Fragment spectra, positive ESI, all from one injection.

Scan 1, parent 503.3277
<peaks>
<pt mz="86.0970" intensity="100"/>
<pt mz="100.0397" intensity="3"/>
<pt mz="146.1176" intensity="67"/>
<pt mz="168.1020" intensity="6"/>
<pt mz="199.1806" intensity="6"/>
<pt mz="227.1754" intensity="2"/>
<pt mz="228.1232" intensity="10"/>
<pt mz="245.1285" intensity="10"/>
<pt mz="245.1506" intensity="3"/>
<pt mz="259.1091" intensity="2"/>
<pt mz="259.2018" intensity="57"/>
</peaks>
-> Small ions: 146.1176 C7H16NO2+, 86.0970 C5H12N+. Commonly read as 86.0970 (leucine or isoleucine immonium), though other structures fit. Eluted at 210 s.

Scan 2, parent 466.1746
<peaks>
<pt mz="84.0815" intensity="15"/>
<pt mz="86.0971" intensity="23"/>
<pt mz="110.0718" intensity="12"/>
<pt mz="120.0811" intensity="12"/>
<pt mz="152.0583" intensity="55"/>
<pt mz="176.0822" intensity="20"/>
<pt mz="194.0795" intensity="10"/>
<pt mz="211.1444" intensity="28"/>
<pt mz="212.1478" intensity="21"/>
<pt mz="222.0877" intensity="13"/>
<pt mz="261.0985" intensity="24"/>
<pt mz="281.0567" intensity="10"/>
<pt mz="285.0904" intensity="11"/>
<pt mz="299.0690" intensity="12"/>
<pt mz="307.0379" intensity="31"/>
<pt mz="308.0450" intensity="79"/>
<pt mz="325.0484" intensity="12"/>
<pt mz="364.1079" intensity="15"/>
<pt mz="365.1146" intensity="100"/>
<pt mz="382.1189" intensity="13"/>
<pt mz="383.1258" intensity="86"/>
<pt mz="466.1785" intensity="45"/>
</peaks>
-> Small ions: 120.0811 C8H10N+, 86.0971 C5H12N+, 84.0815 C5H10N+. Commonly read as 86.0971 (leucine or isoleucine immonium), though other structures fit. Eluted at 201 s.

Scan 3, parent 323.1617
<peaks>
<pt mz="84.0814" intensity="4"/>
<pt mz="86.0970" intensity="34" ann="C5H12N+"/>
<pt mz="91.0547" intensity="4" ann="C7H7+"/>
<pt mz="98.0606" intensity="3"/>
<pt mz="116.0710" intensity="3"/>
<pt mz="120.0811" intensity="12" ann="C8H10N+"/>
<pt mz="131.0493" intensity="3"/>
<pt mz="132.1021" intensity="17" ann="C6H14NO2+"/>
<pt mz="136.0759" intensity="4" ann="C8H10NO+"/>
<pt mz="146.0601" intensity="58" ann="C9H8NO+"/>
<pt mz="148.0756" intensity="2"/>
<pt mz="175.0275" intensity="3"/>
<pt mz="178.0864" intensity="5" ann="C10H12NO2+"/>
<pt mz="192.0656" intensity="100" ann="C10H10NO3+"/>
<pt mz="210.0762" intensity="31" ann="C10H12NO4+"/>
<pt mz="214.1228" intensity="9" ann="C14H16NO+"/>
<pt mz="242.1177" intensity="5" ann="C15H16NO2+"/>
<pt mz="260.1282" intensity="12" ann="C15H18NO3+"/>
<pt mz="277.1544" intensity="9" ann="C15H21N2O3+"/>
<pt mz="305.1504" intensity="5" ann="C16H21N2O4+"/>
<pt mz="306.1337" intensity="4" ann="C16H20NO5+"/>
<pt mz="323.1599" intensity="20" ann="C16H23N2O5+ (precursor)"/>
</peaks>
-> C16H23N2O5+; most likely C16H22N2O5 as [M+H]+. No structure assigned. Eluted at 197 s.

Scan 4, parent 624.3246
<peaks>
<pt mz="86.0606" intensity="6" ann="C4H8NO+"/>
<pt mz="86.0970" intensity="12" ann="C5H12N+"/>
<pt mz="91.0548" intensity="3"/>
<pt mz="119.0495" intensity="4"/>
<pt mz="121.0651" intensity="3"/>
<pt mz="132.0657" intensity="53" ann="C5H10NO3+"/>
<pt mz="132.1020" intensity="3"/>
<pt mz="136.0758" intensity="100" ann="C8H10NO+"/>
<pt mz="171.1130" intensity="2"/>
<pt mz="249.1600" intensity="3"/>
<pt mz="278.1388" intensity="5" ann="C15H20NO4+"/>
<pt mz="295.1653" intensity="44" ann="C15H23N2O4+"/>
<pt mz="330.1660" intensity="3"/>
</peaks>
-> Ion formula probably C29H46N5O10+. Eluted at 161 s.
Possible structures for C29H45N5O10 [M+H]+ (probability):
- CC(C)CC(N)C(=O)NC(CC(C)C)C(=O)NC(CCC(=O)O)C(=O)NC(Cc1ccc(O)cc1)C(=O)NC(CO)C(=O)O (0.23)
- CCC(C)C(NC(=O)C(CO)NC(=O)C(N)Cc1ccc(O)cc1)C(=O)NC(CCC(=O)O)C(=O)NC(CC(C)C)C(=O)O (0.03)
- none of these (0.74)

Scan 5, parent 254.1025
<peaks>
<pt mz="86.0970" intensity="4" ann="C5H12N+"/>
<pt mz="124.0758" intensity="5" ann="C7H10NO+"/>
<pt mz="125.0599" intensity="4" ann="C7H9O2+"/>
<pt mz="148.0757" intensity="5" ann="C9H10NO+"/>
<pt mz="166.0863" intensity="18" ann="C9H12NO2+"/>
<pt mz="176.0706" intensity="7" ann="C10H10NO2+"/>
<pt mz="194.0812" intensity="100" ann="C10H12NO3+"/>
<pt mz="213.1602" intensity="14"/>
<pt mz="254.1017" intensity="8" ann="C12H16NO5+ (precursor)"/>
</peaks>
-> Ion formula probably C12H16NO5+. Eluted at 201 s.

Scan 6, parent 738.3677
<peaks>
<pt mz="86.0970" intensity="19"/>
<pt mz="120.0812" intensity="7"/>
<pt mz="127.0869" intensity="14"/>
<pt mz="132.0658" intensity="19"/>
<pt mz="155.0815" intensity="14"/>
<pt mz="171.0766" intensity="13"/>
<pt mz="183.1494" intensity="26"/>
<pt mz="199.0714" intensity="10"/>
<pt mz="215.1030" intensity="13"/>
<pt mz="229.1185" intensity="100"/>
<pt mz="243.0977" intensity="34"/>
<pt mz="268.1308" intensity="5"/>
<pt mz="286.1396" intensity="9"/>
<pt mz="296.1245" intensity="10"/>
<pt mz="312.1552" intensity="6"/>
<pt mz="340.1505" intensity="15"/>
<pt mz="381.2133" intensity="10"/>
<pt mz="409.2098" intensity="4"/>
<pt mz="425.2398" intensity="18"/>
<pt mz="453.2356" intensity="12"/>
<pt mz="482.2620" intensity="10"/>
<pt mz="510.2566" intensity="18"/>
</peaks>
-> Small ions: 171.0766 C7H11N2O3+, 155.0815 C7H11N2O2+, 132.0658 C5H10NO3+, 127.0869 C6H11N2O+, 120.0812 C8H10N+, 86.0970 C5H12N+. Commonly read as 86.0970 (leucine or isoleucine immonium), though other structures fit. Eluted at 208 s.

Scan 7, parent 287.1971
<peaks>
<pt mz="84.0814" intensity="29" ann="C5H10N+"/>
<pt mz="86.0971" intensity="8" ann="C5H12N+"/>
<pt mz="98.0606" intensity="10" ann="C5H8NO+"/>
<pt mz="99.0638" intensity="4"/>
<pt mz="120.0811" intensity="36" ann="C8H10N+"/>
<pt mz="121.0845" intensity="33"/>
<pt mz="126.0916" intensity="100" ann="C7H12NO+"/>
<pt mz="128.1072" intensity="10" ann="C7H14NO+"/>
<pt mz="143.1180" intensity="4" ann="C7H15N2O+"/>
<pt mz="144.1020" intensity="3"/>
<pt mz="154.0737" intensity="2"/>
<pt mz="154.0865" intensity="2"/>
<pt mz="156.0919" intensity="2"/>
<pt mz="163.0728" intensity="4"/>
<pt mz="172.0757" intensity="2"/>
<pt mz="203.1392" intensity="40" ann="C9H19N2O3+"/>
<pt mz="218.1372" intensity="6"/>
<pt mz="241.0977" intensity="3"/>
<pt mz="245.1286" intensity="16"/>
<pt mz="246.1319" intensity="97"/>
<pt mz="255.1704" intensity="10" ann="C13H23N2O3+"/>
<pt mz="287.1975" intensity="6" ann="C14H27N2O4+ (precursor)"/>
</peaks>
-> Ion formula probably C14H27N2O4+. Eluted at 219 s.

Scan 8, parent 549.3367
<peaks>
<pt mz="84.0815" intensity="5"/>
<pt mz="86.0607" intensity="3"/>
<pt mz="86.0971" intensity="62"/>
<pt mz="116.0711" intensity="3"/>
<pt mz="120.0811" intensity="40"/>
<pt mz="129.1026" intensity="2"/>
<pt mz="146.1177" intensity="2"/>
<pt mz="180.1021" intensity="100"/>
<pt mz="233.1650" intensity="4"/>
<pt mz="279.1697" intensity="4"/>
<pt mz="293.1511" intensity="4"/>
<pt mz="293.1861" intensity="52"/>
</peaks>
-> Small ions: 120.0811 C8H10N+, 86.0971 C5H12N+, 84.0815 C5H10N+. Commonly read as 120.0811 (phenylalanine immonium), 86.0971 (leucine or isoleucine immonium), though other structures fit. Eluted at 223 s.

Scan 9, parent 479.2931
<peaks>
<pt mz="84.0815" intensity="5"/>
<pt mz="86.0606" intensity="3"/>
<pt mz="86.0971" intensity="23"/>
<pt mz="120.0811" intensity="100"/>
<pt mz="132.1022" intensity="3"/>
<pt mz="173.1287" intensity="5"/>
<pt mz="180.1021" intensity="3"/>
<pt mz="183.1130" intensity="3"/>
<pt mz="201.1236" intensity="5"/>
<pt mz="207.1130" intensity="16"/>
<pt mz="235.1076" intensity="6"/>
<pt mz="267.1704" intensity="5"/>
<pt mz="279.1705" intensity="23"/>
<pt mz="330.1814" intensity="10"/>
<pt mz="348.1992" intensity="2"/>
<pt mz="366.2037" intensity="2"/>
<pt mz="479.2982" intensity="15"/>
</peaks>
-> Tentative formulas, best first: C26H43N2O4S+ (score 0.37, explains 91%). Small ions: 120.0811 C8H10N+, 86.0971 C5H12N+, 84.0815 C5H10N+. Commonly read as 120.0811 (phenylalanine immonium), 86.0971 (leucine or isoleucine immonium), though other structures fit. Eluted at 221 s.

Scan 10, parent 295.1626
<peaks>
<pt mz="84.0450" intensity="4" ann="C4H6NO+"/>
<pt mz="86.0970" intensity="100" ann="C5H12N+"/>
<pt mz="120.0811" intensity="25" ann="C8H10N+"/>
<pt mz="136.0759" intensity="14" ann="C8H10NO+"/>
<pt mz="165.0548" intensity="7"/>
<pt mz="166.0864" intensity="14" ann="C9H12NO2+"/>
<pt mz="179.0704" intensity="4" ann="C10H11O3+"/>
<pt mz="182.0813" intensity="16" ann="C9H12NO3+"/>
<pt mz="186.0916" intensity="2"/>
<pt mz="196.0970" intensity="8" ann="C10H14NO3+"/>
<pt mz="295.1655" intensity="17" ann="C13H24N2NaO4+ (precursor)"/>
</peaks>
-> Ion formula probably C13H24N2NaO4+. This ion alone may not settle the call. Eluted at 147 s.

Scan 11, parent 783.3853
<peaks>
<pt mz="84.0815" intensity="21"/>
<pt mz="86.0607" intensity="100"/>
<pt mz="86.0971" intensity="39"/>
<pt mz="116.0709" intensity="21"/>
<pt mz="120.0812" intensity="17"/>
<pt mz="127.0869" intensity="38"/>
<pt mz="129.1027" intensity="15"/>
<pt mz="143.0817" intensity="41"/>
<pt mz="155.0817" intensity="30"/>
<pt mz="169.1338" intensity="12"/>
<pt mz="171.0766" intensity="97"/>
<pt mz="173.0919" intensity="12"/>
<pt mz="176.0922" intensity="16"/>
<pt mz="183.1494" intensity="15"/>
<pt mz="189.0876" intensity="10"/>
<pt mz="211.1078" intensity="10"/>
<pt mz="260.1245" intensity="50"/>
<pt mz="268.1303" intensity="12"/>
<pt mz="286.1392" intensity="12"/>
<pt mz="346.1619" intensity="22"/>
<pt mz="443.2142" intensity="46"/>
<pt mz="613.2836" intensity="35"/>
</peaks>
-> Small ions: 173.0919 C7H13N2O3+, 171.0766 C7H11N2O3+, 169.1338 C9H17N2O+, 155.0817 C7H11N2O2+, 143.0817 C6H11N2O2+, 129.1027 C6H13N2O+, 127.0869 C6H11N2O+, 120.0812 C8H10N+, 116.0709 C5H10NO2+, 86.0971 C5H12N+, 86.0607 C4H8NO+, 84.0815 C5H10N+. Commonly read as 120.0812 (phenylalanine immonium), 86.0971 (leucine or isoleucine immonium), 84.0815 (lysine or pipecolate immonium), though other structures fit. Eluted at 181 s.

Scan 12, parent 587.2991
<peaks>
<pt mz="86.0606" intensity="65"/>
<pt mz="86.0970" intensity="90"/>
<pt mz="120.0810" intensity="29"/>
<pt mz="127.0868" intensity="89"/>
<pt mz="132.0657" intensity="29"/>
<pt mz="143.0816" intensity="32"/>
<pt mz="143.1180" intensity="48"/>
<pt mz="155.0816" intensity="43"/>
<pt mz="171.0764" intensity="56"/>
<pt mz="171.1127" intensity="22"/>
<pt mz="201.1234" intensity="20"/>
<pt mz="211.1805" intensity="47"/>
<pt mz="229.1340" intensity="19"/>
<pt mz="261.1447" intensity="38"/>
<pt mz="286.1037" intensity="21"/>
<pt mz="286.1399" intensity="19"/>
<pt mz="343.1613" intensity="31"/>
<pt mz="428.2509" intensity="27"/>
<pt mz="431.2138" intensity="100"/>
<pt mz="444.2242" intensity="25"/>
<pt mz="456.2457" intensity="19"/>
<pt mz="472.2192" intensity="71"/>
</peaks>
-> Small ions: 171.0764 C7H11N2O3+, 155.0816 C7H11N2O2+, 143.1180 C7H15N2O+, 143.0816 C6H11N2O2+, 132.0657 C5H10NO3+, 127.0868 C6H11N2O+, 120.0810 C8H10N+, 86.0970 C5H12N+, 86.0606 C4H8NO+. Commonly read as 120.0810 (phenylalanine immonium), 86.0970 (leucine or isoleucine immonium), though other structures fit. Eluted at 178 s.

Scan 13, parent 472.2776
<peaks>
<pt mz="84.0815" intensity="4" ann="C5H10N+"/>
<pt mz="86.0607" intensity="79" ann="C4H8NO+"/>
<pt mz="86.0970" intensity="23" ann="C5H12N+"/>
<pt mz="120.0811" intensity="24" ann="C8H10N+"/>
<pt mz="121.0844" intensity="11"/>
<pt mz="132.1020" intensity="4"/>
<pt mz="136.0759" intensity="5" ann="C8H10NO+"/>
<pt mz="143.0816" intensity="20" ann="C6H11N2O2+"/>
<pt mz="143.1180" intensity="15" ann="C7H15N2O+"/>
<pt mz="146.1177" intensity="8" ann="C7H16NO2+"/>
<pt mz="171.0765" intensity="40" ann="C7H11N2O3+"/>
<pt mz="171.1126" intensity="4"/>
<pt mz="183.1493" intensity="6" ann="C10H19N2O+"/>
<pt mz="184.1530" intensity="4"/>
<pt mz="189.1235" intensity="9" ann="C8H17N2O3+"/>
<pt mz="211.1443" intensity="83" ann="C11H19N2O2+"/>
<pt mz="212.1477" intensity="63"/>
<pt mz="240.1347" intensity="4" ann="C11H18N3O3+"/>
<pt mz="245.1860" intensity="7" ann="C12H25N2O3+"/>
<pt mz="261.1235" intensity="63"/>
<pt mz="262.1268" intensity="75"/>
<pt mz="302.1712" intensity="100" ann="C13H24N3O5+"/>
</peaks>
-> C21H38N5O7+; most likely C21H37N5O7 as [M+H]+. No structure assigned. Class: Carboxylic acids and derivatives. A better scan would help confirm this. Eluted at 187 s.

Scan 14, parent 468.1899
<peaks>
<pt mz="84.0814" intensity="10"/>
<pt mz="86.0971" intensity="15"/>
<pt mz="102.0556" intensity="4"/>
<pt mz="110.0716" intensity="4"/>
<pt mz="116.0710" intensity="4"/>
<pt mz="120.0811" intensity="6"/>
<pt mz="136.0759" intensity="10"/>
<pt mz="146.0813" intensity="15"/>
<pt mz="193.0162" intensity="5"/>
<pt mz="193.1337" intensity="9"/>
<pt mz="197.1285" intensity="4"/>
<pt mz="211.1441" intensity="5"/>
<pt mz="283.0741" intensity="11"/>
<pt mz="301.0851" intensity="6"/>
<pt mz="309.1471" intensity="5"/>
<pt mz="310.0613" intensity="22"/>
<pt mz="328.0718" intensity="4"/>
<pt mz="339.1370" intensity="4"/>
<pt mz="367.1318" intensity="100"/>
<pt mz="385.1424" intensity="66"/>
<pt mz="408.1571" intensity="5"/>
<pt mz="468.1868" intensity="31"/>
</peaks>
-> Tentative formulas, best first: C22H31ClN3O6+ (score 0.12, explains 100%); C21H31N3O7P+ (score 0.11, explains 100%). Small ions: 146.0813 C6H12NO3+, 136.0759 C8H10NO+, 120.0811 C8H10N+, 86.0971 C5H12N+, 84.0814 C5H10N+. Eluted at 203 s.

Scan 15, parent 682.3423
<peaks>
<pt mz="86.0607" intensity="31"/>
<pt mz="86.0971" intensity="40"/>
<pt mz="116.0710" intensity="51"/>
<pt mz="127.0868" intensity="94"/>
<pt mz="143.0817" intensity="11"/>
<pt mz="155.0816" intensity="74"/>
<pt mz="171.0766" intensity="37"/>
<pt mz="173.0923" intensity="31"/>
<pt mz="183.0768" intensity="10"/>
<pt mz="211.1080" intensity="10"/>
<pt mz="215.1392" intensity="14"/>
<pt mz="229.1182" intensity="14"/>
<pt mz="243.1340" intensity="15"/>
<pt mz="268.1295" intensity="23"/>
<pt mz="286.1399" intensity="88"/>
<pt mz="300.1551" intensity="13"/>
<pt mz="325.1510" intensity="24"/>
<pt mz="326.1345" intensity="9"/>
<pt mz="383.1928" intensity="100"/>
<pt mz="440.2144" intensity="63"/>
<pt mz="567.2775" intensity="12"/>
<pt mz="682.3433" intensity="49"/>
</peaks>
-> Small ions: 173.0923 C7H13N2O3+, 171.0766 C7H11N2O3+, 155.0816 C7H11N2O2+, 143.0817 C6H11N2O2+, 127.0868 C6H11N2O+, 116.0710 C5H10NO2+, 86.0971 C5H12N+, 86.0607 C4H8NO+. Commonly read as 86.0971 (leucine or isoleucine immonium), though other structures fit. Eluted at 139 s.

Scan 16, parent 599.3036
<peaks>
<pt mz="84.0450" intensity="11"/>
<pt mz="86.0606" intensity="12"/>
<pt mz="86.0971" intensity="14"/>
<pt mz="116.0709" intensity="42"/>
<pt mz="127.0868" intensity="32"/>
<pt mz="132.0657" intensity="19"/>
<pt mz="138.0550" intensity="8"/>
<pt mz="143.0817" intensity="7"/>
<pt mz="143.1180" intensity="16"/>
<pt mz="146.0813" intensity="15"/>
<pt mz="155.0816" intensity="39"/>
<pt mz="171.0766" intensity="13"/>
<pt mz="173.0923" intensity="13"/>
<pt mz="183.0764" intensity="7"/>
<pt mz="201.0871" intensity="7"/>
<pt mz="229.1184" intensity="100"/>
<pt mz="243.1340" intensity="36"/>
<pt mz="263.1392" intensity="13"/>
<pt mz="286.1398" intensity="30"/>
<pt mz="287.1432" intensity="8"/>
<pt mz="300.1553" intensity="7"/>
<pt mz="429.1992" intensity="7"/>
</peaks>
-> Small ions: 173.0923 C7H13N2O3+, 171.0766 C7H11N2O3+, 155.0816 C7H11N2O2+, 146.0813 C6H12NO3+, 143.1180 C7H15N2O+, 143.0817 C6H11N2O2+, 138.0550 C7H8NO2+, 132.0657 C5H10NO3+, 127.0868 C6H11N2O+, 116.0709 C5H10NO2+, 86.0971 C5H12N+, 86.0606 C4H8NO+, 84.0450 C4H6NO+. Eluted at 147 s.

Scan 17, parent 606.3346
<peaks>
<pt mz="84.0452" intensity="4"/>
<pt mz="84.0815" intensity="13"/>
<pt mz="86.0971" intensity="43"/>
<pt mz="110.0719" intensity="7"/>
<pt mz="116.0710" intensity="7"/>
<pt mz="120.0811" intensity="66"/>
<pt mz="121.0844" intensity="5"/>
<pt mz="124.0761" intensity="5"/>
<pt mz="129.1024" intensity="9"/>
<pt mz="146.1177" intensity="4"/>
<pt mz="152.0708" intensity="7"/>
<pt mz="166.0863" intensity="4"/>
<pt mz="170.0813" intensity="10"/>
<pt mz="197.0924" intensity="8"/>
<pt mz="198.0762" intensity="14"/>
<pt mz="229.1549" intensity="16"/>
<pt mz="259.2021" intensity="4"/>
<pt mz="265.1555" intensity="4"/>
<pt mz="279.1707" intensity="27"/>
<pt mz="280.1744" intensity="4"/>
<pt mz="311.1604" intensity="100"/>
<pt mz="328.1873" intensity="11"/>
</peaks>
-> Small ions: 170.0813 C8H12NO3+, 152.0708 C8H10NO2+, 129.1024 C6H13N2O+, 124.0761 C7H10NO+, 120.0811 C8H10N+, 116.0710 C5H10NO2+, 86.0971 C5H12N+, 84.0815 C5H10N+. Commonly read as 120.0811 (phenylalanine immonium), 86.0971 (leucine or isoleucine immonium), though other structures fit. Eluted at 211 s.

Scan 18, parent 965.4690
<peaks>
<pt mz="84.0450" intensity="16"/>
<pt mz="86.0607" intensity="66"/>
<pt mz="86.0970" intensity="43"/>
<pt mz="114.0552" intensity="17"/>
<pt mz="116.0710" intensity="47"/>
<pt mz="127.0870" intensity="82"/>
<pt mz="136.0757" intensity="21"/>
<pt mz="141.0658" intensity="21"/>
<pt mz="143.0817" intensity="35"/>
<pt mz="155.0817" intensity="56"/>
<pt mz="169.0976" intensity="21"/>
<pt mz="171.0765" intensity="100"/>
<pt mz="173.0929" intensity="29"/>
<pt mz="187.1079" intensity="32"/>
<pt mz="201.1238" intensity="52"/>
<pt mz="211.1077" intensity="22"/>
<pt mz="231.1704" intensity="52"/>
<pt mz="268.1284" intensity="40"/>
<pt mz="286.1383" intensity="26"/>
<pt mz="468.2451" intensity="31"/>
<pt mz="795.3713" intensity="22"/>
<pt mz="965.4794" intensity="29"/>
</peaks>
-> Small ions: 171.0765 C7H11N2O3+, 169.0976 C8H13N2O2+, 155.0817 C7H11N2O2+, 143.0817 C6H11N2O2+, 141.0658 C6H9N2O2+, 136.0757 C8H10NO+, 127.0870 C6H11N2O+, 116.0710 C5H10NO2+, 114.0552 C5H8NO2+, 86.0970 C5H12N+, 86.0607 C4H8NO+, 84.0450 C4H6NO+. Commonly read as 136.0757 (tyrosine immonium), 86.0970 (leucine or isoleucine immonium), 84.0450 (glutamate or glutamine fragment), though other structures fit. Eluted at 164 s.

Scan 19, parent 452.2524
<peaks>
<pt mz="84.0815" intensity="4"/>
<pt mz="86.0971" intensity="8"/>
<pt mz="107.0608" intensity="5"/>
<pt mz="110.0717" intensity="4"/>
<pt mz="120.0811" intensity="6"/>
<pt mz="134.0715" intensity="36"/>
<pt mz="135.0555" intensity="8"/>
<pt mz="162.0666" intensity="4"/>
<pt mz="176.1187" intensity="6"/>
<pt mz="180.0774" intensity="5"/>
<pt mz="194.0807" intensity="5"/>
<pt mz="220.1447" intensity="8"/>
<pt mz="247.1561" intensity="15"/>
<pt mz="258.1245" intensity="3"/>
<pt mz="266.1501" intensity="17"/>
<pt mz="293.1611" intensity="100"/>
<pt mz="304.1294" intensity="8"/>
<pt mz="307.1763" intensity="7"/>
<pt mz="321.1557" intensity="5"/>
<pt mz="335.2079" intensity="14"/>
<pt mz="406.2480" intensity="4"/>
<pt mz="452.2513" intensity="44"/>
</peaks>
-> Tentative formulas, best first: C21H34N5O6+ (score 0.14, explains 97%). Small ions: 134.0715 C7H8N3+, 120.0811 C8H10N+, 86.0971 C5H12N+. Eluted at 221 s.

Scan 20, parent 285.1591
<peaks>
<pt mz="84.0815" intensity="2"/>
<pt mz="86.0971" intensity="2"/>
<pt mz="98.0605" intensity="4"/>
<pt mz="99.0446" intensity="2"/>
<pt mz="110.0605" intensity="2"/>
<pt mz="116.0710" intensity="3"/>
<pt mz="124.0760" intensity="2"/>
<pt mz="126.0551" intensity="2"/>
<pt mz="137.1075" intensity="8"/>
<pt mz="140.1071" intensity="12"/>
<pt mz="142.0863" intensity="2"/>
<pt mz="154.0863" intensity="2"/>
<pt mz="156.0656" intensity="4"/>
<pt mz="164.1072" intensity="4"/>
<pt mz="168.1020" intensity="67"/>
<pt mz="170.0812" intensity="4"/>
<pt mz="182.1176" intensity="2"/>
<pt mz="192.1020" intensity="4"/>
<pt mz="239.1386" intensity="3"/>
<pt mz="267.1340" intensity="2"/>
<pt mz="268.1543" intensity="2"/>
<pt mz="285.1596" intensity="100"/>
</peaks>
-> Tentative formulas, best first: C17H21N2O2+ (score 0.16, explains 80%). Small ions: 164.1072 C10H14NO+, 140.1071 C8H14NO+, 137.1075 C8H13N2+, 98.0605 C5H8NO+. Eluted at 209 s.

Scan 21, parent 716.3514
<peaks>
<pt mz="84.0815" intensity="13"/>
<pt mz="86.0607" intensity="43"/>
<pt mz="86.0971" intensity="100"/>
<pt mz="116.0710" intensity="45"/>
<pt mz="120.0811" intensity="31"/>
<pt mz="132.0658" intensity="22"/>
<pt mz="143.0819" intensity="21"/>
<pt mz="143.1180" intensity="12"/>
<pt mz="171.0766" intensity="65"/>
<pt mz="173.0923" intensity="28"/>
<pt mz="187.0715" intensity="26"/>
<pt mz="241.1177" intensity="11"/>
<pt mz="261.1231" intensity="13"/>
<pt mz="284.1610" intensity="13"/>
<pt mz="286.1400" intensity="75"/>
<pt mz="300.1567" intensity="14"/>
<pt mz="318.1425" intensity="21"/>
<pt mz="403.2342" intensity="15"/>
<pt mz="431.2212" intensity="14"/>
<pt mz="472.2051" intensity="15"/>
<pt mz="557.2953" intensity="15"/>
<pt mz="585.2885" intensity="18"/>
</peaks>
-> Small ions: 173.0923 C7H13N2O3+, 171.0766 C7H11N2O3+, 143.1180 C7H15N2O+, 143.0819 C6H11N2O2+, 132.0658 C5H10NO3+, 120.0811 C8H10N+, 116.0710 C5H10NO2+, 86.0971 C5H12N+, 86.0607 C4H8NO+, 84.0815 C5H10N+. Commonly read as 120.0811 (phenylalanine immonium), 86.0971 (leucine or isoleucine immonium), though other structures fit. Eluted at 204 s.

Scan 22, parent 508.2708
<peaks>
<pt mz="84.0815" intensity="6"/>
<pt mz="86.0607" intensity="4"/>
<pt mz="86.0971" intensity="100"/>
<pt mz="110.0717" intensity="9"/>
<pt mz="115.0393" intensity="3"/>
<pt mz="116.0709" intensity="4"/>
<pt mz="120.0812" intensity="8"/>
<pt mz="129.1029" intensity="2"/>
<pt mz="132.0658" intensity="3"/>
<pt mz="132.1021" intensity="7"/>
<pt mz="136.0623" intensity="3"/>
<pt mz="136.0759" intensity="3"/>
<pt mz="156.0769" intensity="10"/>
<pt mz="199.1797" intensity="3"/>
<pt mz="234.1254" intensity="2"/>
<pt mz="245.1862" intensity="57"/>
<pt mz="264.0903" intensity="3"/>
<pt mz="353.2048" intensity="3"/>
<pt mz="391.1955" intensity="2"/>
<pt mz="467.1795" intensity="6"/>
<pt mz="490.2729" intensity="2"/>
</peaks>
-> Small ions: 156.0769 C6H10N3O2+, 132.1021 C6H14NO2+, 120.0812 C8H10N+, 110.0717 C5H8N3+, 86.0971 C5H12N+, 84.0815 C5H10N+. Commonly read as 86.0971 (leucine or isoleucine immonium), though other structures fit. Eluted at 197 s.

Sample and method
Species: Alteromonas
MS platform: Q Exactive
Medium: iron-supplemented medium
Genotype: wild type
Method: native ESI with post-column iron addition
Extract: PPL SPE, acidified to pH 2
Data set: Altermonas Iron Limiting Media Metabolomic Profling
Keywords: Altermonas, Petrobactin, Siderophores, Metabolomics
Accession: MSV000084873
